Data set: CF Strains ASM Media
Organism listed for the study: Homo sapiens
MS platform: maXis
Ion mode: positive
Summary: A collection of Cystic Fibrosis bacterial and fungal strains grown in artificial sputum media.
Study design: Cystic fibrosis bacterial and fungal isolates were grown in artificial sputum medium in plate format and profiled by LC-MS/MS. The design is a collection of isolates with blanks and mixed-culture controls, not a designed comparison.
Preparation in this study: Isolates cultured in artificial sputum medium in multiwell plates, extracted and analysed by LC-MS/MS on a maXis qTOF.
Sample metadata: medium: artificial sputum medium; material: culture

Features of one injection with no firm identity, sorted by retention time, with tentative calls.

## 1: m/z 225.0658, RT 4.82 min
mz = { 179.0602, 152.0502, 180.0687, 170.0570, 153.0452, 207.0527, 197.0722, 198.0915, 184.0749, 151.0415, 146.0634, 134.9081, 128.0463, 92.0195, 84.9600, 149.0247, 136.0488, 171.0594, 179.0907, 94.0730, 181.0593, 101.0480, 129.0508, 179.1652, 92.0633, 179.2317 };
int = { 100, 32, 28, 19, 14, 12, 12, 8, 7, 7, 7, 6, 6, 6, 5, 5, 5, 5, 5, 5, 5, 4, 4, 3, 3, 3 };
Tentatively phenazine-1-carboxylic acid, O=C(O)c1cccc2nc3ccccc3nc12 (C13H8N2O2, [M+H]+). This scan alone may not settle the call.
Annotated peaks: 152.0502: C11H6N+ | 179.0602: C12H7N2+ | 197.0722: C12H9N2O+
Candidates for C13H8N2O2 [M+H]+, with the chance of each: phenazine-1-carboxylic acid, O=C(O)c1cccc2nc3ccccc3nc12: 58% | other: 42%

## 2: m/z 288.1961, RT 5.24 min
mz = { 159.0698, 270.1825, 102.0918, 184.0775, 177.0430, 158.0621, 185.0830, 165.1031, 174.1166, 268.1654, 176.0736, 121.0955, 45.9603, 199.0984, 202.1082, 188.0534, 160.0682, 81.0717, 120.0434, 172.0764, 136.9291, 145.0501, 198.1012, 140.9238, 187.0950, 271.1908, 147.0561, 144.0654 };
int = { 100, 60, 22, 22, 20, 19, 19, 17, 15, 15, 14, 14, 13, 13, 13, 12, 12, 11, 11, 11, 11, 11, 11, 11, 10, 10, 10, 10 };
Ion formula C18H26NO2+; adduct and structure open. Some main peaks are unassigned, so the spectrum may be mixed.

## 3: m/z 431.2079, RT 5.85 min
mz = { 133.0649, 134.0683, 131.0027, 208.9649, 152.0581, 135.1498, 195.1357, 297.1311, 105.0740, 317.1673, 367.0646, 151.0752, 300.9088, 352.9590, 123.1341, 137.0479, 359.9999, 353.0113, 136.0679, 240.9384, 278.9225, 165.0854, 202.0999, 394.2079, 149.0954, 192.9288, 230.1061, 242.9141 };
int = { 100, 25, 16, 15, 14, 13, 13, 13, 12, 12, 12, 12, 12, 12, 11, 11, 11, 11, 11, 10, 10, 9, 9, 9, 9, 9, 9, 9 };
Ion formula C24H31O7+; adduct and structure open. This scan alone may not settle the call. Some main peaks are unassigned, so the spectrum may be mixed.

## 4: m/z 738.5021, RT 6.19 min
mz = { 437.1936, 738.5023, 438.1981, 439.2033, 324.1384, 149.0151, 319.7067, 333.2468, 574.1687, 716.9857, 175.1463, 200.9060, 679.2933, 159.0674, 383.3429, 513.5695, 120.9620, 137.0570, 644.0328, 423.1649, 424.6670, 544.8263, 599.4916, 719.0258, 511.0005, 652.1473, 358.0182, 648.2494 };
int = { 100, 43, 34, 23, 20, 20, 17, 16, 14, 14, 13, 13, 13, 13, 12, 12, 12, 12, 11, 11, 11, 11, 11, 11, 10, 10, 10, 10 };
Ion formula probably C41H73NO8P+. This scan alone may not settle the call.

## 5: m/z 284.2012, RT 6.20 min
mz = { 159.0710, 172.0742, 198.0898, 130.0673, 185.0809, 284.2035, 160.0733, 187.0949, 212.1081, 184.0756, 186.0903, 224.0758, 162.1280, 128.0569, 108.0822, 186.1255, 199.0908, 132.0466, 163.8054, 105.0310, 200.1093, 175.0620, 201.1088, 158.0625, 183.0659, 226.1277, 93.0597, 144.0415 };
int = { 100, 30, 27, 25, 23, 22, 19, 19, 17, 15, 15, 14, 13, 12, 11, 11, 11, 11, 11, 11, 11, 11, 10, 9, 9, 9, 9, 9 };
Ion C19H26NO+, likely [M+H]+ of C19H25NO; structure open. Some main peaks are unassigned, so the spectrum may be mixed.

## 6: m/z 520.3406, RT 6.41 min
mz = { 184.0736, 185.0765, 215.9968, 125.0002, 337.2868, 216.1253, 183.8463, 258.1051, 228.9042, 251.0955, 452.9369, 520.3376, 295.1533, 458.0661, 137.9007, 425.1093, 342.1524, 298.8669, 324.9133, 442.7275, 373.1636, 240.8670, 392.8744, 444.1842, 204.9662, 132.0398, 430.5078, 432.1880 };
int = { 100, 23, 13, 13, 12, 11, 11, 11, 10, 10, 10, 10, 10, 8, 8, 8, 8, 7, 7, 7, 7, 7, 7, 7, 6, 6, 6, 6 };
A weak lead: LPC 18:2, C26H50NO7P, [M+H]+.
Annotated peaks: 125.0002: C2H6O4P+ | 184.0736: C5H15NO4P+ | 520.3376: C26H51NO7P+ (precursor)

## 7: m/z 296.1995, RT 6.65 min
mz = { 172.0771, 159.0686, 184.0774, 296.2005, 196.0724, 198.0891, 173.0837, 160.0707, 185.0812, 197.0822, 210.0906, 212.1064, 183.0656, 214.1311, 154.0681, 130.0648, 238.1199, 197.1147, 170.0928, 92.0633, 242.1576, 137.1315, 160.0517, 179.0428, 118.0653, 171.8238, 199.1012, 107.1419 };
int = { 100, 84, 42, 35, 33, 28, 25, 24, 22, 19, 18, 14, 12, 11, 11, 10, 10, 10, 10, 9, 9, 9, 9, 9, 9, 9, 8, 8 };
Ion formula probably C20H26NO+.
Annotated peaks: 118.0653: C8H8N+ | 130.0648: C9H8N+ | 137.1315: C10H17+ | 172.0771: C11H10NO+ | 210.0906: C14H12NO+ | 212.1064: C14H14NO+ | 296.2005: C20H26NO+ (precursor)

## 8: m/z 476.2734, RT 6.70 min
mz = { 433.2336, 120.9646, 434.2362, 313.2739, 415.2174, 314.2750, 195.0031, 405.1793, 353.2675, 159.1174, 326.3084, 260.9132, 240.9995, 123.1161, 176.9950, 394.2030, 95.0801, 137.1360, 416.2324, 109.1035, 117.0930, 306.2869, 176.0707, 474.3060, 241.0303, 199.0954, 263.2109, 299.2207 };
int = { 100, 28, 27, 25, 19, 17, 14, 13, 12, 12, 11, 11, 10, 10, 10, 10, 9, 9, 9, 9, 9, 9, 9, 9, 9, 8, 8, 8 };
A weak lead: LPE 16:0, C21H44NO7P, [M+Na]+.
Annotated peaks: 123.1161: C9H15+ | 159.1174: C12H15+ | 176.0707: C10H10NO2+ | 195.0031: C3H9NaO6P+ | 313.2739: C19H37O3+ | 353.2675: C19H38NaO4+ | 433.2336: C19H39NaO7P+

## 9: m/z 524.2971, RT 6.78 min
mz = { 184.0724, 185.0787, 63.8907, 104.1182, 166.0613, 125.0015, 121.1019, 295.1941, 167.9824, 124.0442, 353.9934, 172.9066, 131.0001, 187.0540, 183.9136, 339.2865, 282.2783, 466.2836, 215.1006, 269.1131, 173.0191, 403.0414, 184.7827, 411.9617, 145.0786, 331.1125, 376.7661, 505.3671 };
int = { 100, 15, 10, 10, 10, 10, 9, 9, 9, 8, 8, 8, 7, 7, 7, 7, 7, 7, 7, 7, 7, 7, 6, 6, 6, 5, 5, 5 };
A weak lead: PC 16:1;O, C24H46NO9P, [M+H]+.
Annotated peaks: 121.1019: C9H13+ | 184.0724: C5H15NO4P+ | 269.1131: C10H22O6P+ | 282.2783: C18H36NO+ | 331.1125: C11H24O9P+

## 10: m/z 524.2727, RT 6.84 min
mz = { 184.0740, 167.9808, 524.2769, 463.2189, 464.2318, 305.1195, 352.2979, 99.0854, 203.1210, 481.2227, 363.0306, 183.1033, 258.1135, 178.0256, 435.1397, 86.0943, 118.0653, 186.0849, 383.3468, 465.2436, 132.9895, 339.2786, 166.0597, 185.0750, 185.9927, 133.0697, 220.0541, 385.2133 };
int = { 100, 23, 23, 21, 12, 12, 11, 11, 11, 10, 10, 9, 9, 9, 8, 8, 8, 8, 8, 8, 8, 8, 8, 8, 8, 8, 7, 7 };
By mass alone: 118.0653 C8H8N+. No formula scored well. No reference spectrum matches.

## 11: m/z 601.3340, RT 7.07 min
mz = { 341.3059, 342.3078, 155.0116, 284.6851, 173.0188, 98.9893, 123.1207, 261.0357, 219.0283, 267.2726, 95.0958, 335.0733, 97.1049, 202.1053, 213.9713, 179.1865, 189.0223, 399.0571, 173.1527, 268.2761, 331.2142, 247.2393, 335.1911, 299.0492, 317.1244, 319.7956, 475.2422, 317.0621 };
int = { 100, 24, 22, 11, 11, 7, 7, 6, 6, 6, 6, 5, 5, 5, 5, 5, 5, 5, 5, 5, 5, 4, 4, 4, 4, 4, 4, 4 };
Probably LPI 18:0, C27H53O12P, as [M+H]+.
Annotated peaks: 173.1527: C10H21O2+ | 317.1244: C14H21O8+ | 331.2142: C17H31O6+ | 335.0733: C9H20O11P+ | 341.3059: C21H41O3+

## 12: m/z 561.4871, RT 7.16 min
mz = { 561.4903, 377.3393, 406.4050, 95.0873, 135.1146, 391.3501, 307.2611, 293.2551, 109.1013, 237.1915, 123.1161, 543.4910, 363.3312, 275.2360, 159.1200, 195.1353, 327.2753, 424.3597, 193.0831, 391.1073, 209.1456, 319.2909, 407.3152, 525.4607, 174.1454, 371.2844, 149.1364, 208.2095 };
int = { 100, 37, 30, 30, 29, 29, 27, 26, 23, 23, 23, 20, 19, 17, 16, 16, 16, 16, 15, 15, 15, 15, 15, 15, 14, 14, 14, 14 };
Ion formula probably C36H65O4+. Some main peaks are unassigned, so the spectrum may be mixed.

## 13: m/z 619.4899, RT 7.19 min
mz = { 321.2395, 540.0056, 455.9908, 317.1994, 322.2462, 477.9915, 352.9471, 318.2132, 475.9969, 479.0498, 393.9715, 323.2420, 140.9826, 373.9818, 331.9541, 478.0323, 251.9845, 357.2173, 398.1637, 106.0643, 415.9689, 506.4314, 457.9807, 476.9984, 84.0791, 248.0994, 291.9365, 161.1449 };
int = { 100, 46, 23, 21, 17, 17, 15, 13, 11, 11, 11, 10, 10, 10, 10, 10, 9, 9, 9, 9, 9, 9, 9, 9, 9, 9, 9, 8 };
Ion formula C36H68NaO6+; adduct and structure open. This scan alone may not settle the call. Some main peaks are unassigned, so the spectrum may be mixed.

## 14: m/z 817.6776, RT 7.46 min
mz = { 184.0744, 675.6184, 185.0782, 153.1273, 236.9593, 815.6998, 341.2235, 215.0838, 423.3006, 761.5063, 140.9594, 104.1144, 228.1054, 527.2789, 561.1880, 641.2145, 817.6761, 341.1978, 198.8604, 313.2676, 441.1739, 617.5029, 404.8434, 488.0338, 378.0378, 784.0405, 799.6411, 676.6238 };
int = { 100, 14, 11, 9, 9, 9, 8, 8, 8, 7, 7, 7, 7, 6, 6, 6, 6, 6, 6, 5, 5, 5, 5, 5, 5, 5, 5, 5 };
Ion formula probably C46H94N2O7P+.
Annotated peaks: 140.9594: CH2O6P+ | 153.1273: C10H17O+ | 617.5029: C34H70N2O5P+ | 817.6761: C46H94N2O7P+ (precursor)

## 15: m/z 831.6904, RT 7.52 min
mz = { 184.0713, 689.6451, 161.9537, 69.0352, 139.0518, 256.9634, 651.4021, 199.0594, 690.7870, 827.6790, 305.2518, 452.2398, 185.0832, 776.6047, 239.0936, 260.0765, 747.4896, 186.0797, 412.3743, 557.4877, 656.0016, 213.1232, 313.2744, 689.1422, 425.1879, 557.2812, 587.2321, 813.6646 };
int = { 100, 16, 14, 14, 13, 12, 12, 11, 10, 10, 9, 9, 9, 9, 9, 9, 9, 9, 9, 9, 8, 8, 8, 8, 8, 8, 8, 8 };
Ion formula probably C47H96N2O7P+. This scan alone may not settle the call.
